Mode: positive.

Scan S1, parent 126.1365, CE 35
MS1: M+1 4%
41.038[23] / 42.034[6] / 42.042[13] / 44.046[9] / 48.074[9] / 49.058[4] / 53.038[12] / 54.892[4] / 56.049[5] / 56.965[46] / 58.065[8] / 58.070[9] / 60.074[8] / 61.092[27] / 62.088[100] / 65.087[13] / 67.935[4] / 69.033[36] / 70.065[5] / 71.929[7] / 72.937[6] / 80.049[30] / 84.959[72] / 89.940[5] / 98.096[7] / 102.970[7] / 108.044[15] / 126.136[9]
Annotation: No confident match or formula. Elutes at 2.1 min.

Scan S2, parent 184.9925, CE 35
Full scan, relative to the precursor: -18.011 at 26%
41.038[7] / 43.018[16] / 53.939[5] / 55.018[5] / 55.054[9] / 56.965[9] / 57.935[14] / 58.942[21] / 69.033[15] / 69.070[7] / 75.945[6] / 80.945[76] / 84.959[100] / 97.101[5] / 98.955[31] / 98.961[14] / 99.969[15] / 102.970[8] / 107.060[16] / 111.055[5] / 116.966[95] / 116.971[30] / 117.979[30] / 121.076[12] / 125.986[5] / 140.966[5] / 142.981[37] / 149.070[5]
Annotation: Reads as inorganic or metal-containing ion. Elutes at 2.1 min.

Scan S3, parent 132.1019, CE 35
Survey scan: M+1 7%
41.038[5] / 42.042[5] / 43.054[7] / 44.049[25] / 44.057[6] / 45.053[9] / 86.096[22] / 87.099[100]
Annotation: Composition C6H14NO2+; not identified further. Much of the strong signal is not assigned to this ion. Elutes at 2.1 min.

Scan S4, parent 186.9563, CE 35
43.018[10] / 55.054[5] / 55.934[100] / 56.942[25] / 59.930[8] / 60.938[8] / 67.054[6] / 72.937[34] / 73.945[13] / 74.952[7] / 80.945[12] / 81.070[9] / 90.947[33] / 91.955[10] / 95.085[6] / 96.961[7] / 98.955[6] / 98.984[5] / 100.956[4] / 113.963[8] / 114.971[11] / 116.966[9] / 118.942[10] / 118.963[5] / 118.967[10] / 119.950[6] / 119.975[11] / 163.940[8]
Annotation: Reads as inorganic or metal-containing ion. Elutes at 2.1 min.

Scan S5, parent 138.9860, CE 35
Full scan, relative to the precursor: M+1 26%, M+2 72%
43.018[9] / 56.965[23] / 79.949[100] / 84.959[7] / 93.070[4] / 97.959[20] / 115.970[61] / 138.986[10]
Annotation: Reads as inorganic or metal-containing ion. Elutes at 2.1 min.

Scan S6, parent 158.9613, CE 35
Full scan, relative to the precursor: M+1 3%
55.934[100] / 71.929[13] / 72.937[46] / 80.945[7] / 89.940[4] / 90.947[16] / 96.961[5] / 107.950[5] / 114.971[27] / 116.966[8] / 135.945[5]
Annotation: Reads as inorganic or metal-containing ion. Elutes at 2.1 min.

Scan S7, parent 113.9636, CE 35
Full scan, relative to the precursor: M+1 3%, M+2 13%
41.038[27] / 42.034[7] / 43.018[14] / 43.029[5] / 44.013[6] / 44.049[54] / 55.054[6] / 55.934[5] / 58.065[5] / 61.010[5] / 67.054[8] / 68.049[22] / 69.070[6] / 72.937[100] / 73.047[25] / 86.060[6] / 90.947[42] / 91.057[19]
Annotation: No confident match or formula. Elutes at 2.1 min.

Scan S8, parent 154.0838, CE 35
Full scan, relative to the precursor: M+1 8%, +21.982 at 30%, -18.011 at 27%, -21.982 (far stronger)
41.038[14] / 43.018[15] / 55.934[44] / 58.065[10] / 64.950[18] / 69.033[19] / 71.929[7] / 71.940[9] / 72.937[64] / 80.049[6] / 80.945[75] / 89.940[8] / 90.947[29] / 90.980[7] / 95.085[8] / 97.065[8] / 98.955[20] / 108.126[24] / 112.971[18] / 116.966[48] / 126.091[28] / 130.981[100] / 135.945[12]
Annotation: Composition C6H13NNaO2+; not identified further. This ion alone may not settle the call. Much of the strong signal is not assigned to this ion. Elutes at 2.1 min.

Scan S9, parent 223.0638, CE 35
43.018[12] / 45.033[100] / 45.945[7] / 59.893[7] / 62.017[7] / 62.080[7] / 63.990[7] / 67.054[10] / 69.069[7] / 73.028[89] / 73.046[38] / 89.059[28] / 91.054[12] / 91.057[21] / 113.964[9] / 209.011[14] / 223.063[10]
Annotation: By mass alone: 91.054 C7H7+, 89.059 C4H9O2+, 73.028 C3H5O2+, 69.069 C5H9+, 67.054 C5H7+, 45.033 C2H5O+, 43.018 C2H3O+. Often a marker: 89.059 (polyethylene glycol unit); isomers are possible. Elutes at 2.1 min.

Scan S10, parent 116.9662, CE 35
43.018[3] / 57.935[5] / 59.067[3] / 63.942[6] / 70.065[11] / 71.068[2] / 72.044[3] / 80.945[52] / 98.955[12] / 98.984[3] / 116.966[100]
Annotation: Reads as inorganic or metal-containing ion. Elutes at 2.1 min.

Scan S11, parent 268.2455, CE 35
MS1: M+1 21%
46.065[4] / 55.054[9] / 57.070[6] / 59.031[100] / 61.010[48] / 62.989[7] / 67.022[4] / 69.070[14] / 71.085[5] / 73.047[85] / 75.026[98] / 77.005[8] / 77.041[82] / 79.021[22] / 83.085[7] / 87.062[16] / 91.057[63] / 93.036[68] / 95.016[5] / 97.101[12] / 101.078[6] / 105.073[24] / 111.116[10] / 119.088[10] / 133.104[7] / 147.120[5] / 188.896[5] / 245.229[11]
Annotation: By mass alone: 57.070 C4H9+, 55.054 C4H7+. Elutes at 2.1 min.

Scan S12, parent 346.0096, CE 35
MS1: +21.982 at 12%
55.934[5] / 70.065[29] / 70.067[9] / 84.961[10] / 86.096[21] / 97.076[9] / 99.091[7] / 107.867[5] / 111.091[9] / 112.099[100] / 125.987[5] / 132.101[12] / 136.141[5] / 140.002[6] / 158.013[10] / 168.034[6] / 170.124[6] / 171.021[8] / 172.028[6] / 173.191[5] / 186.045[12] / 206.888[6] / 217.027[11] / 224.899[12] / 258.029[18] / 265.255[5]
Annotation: Reads as metal adduct ion. A better scan would help confirm this. Elutes at 2.1 min.

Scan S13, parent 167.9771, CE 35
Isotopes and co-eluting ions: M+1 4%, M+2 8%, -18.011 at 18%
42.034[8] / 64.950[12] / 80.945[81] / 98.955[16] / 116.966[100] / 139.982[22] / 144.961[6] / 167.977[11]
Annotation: Reads as inorganic or metal-containing ion. Elutes at 2.1 min.

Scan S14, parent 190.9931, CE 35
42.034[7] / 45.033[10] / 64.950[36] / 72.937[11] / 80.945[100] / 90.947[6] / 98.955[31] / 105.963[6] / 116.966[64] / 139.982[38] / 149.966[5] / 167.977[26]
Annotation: Reads as inorganic or metal-containing ion. Elutes at 2.1 min.

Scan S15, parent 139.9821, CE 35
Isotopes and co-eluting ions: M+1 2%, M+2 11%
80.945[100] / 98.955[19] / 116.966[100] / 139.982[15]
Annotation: Reads as inorganic or metal-containing ion. Elutes at 2.1 min.

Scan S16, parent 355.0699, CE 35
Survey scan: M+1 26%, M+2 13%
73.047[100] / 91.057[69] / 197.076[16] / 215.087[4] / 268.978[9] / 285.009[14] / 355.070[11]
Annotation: Reads as siloxane background ion. Elutes at 2.1 min.

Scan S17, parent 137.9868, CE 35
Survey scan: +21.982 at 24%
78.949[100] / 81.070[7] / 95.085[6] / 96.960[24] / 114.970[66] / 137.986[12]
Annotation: No confident match or formula. Elutes at 2.1 min.

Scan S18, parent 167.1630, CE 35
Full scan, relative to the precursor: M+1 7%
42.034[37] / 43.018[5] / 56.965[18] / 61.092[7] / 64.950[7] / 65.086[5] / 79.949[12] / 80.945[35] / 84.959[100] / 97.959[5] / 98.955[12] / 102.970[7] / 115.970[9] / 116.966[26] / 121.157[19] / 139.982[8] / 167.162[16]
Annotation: Losses from the precursor: CH2O2 to 121.157. Elutes at 2.1 min.

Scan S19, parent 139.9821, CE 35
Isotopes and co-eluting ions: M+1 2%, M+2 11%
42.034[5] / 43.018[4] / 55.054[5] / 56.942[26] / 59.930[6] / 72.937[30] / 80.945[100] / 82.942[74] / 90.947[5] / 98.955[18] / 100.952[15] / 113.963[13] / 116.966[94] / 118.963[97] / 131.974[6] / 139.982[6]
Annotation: Reads as inorganic or metal-containing ion. Elutes at 2.1 min.

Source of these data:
Organism: Homo sapiens
MS platform: Thermo Orbitrap Fusion Lumos Tribrid
Run details: treatment: CD19 CAR T cell therapy; clinical group: leukemia, short-term responder to CD19 CAR T therapy; time: day 28 after CAR T infusion; method: reversed-phase positive; material: bone marrow serum; outcome: Short term responders
Data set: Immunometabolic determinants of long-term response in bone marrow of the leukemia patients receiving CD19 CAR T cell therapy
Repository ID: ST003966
